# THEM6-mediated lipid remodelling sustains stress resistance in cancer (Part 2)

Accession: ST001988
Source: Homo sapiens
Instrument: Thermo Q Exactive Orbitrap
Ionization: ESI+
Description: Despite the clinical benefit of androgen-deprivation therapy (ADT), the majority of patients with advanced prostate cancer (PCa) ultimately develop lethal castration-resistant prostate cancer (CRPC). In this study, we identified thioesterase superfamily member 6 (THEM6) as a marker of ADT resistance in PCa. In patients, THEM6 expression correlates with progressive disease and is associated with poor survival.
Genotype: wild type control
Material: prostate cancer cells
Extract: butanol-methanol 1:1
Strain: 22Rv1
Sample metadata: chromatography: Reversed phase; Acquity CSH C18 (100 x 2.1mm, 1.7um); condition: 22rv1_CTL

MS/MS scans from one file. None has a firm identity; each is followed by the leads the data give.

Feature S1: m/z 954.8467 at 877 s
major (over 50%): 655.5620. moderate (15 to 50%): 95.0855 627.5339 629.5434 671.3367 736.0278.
Main product ions: 627.5339 C41H71O4+, 95.0855 C7H11+. Tentative composition C61H112NO6+.

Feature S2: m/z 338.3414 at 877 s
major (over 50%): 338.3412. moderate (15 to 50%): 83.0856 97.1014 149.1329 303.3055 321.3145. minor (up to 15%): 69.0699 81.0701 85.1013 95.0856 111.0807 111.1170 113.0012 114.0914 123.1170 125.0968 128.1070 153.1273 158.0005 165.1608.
Fragments: 321.3145 C22H41O+, 97.1014 C7H13+. Tentatively the lipid FA 22:1 amide (C22H43NO, [M+H]+).

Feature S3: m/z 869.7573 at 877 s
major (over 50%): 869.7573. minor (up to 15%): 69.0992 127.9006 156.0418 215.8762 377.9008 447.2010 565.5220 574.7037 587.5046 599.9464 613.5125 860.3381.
Composition C54H102NaO6+; not identified further. A better scan would help confirm this.
